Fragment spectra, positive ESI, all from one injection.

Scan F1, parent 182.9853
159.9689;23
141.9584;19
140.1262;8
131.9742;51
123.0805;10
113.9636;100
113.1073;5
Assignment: Likely inorganic or metal-containing ion. Confidence 0.80. RT 42 s.

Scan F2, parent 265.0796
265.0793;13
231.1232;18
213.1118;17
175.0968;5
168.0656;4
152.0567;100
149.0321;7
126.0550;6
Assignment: Ion formula C10H14N2NaO5+; adduct and structure open. This ion alone may not settle the call. RT 41 s.

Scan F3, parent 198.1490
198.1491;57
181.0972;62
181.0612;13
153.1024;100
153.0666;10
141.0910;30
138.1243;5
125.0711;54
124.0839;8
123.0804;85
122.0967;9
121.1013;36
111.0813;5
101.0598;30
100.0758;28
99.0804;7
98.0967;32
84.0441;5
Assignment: Peaks explained: 123.0804 C8H11O+, 121.1013 C9H13+, 98.0967 C6H12N+. Ion C11H20NO2+, likely [M+H]+ of C11H19NO2; structure open. Confidence 0.71. RT 65 s.

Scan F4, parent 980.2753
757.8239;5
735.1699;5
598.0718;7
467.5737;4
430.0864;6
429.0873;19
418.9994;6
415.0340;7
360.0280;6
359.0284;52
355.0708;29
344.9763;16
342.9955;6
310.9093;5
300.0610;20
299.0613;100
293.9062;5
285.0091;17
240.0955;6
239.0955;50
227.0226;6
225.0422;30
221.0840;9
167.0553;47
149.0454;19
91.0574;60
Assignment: Likely siloxane background ion. Confidence 0.95. RT 38 s.

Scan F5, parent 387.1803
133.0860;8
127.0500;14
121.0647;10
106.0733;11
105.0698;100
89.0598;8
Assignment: Fragment formulas: 121.0647 C8H9O+, 105.0698 C8H9+. Ion C22H27O6+, likely [M+H]+ of C22H26O6; structure open. Confidence 0.89. RT 40 s.
Structure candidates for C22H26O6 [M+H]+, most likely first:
0.51 Cc1ccc(C2OC3COC(c4ccc(C)cc4)OC3C(C(O)CO)O2)cc1
0.05 Cc1ccc(C2OCC(C3OC(c4ccc(C)cc4)OC3C(O)CO)O2)cc1
0.04 Cc1ccc(C2OCC(C(O)C(O)C3COC(c4ccc(C)cc4)O3)O2)cc1
0.40 not listed

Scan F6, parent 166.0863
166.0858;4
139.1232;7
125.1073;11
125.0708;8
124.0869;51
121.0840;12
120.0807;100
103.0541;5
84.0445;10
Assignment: Precursor loses CH2O2 to 120.0807. Assigned ions: 120.0807 C8H10N+, 103.0541 C8H7+, 84.0445 C4H6NO+. [M+H]+ of C9H11NO2; a weak lead is Phenylalanine, NC(Cc1ccccc1)C(=O)O or something close to it. Confidence 0.67. RT 48 s.
Structure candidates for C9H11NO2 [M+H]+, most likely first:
0.44 Phenylalanine, NC(Cc1ccccc1)C(=O)O
0.56 not listed

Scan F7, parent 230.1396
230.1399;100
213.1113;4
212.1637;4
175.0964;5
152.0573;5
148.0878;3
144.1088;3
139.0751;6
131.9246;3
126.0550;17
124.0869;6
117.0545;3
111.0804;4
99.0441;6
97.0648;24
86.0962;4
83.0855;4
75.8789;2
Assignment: Ion formula C12H16N5+; adduct and structure open. This scan alone may not settle the call. RT 44 s.

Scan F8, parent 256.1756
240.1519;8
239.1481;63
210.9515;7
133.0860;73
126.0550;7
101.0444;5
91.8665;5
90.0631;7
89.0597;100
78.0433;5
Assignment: Precursor loses NH3 to 239.1481. Fragment formulas: 239.1481 C10H23O6+, 133.0860 C6H13O3+, 89.0597 C4H9O2+. [M+NH4]+ of C10H22O6; best candidate, uncertain: pentaethylene glycol, OCCOCCOCCOCCOCCO. Class: Organooxygen compounds. Confidence 0.51. RT 47 s.
Structure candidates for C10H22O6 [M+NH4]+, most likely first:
0.51 pentaethylene glycol, OCCOCCOCCOCCOCCO
0.49 not listed

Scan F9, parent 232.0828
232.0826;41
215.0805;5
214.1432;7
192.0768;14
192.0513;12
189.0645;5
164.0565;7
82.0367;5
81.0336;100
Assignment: Assigned ions: 192.0768 C9H10N3O2+, 192.0513 C7H6N5O2+, 81.0336 C5H5O+. Tentative composition C10H10N5O2+. Confidence 0.86. RT 54 s.

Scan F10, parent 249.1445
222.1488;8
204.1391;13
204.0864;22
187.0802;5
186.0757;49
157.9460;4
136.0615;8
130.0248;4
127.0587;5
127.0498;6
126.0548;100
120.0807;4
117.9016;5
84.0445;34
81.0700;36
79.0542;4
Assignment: Precursor loses C2H7N to 204.0864. Tentative formulas, best first: C10H21N2O5+ (65% of fragment height). Under C10H21N2O5+: assigned ions: 186.0757 C8H12NO4+, 126.0548 C6H8NO2+, 81.0700 C6H9+. RT 58 s.

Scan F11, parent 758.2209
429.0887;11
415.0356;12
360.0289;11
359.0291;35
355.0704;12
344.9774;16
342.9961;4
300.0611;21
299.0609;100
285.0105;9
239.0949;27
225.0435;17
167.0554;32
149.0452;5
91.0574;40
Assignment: Likely siloxane background ion. Confidence 0.95. RT 38 s.

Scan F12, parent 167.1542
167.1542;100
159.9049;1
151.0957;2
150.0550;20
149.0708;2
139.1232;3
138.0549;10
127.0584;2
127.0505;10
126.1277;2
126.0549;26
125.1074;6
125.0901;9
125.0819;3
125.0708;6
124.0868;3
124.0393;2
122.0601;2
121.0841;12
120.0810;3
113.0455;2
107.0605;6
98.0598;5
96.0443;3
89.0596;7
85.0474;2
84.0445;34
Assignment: Precursor loses C3H6 to 125.1074. Ion formula C10H19N2+; adduct and structure open. This scan alone may not settle the call. RT 59 s.

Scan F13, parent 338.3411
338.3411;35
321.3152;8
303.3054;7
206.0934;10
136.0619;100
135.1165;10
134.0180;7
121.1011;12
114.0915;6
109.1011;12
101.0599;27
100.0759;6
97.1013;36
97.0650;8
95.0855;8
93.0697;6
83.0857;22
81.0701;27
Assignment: Tentative composition C22H44NO+. The call may need more than this one scan. RT 43 s.

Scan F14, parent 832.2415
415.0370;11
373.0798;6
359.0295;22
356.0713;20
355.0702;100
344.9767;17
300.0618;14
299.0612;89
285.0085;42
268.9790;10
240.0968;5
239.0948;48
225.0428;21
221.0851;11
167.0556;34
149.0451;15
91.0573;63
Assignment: Likely siloxane background ion. Confidence 0.95. RT 38 s.

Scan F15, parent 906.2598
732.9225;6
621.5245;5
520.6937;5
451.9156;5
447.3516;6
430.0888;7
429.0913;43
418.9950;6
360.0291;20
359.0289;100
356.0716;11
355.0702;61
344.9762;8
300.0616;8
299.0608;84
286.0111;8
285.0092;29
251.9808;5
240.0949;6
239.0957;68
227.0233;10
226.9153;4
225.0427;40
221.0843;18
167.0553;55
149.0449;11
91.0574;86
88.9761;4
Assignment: Likely siloxane background ion. Confidence 0.95. RT 40 s.

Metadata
Source: Homo sapiens
Mass spectrometer: Q Exactive
Material: sputum
Clinical group: cystic fibrosis
Method: HILIC positive DDA Q Exactive
Aspergillus reads: absent
Treatment: tobramycin
Extract: methanol, then water/methanol 4:1
Dataset: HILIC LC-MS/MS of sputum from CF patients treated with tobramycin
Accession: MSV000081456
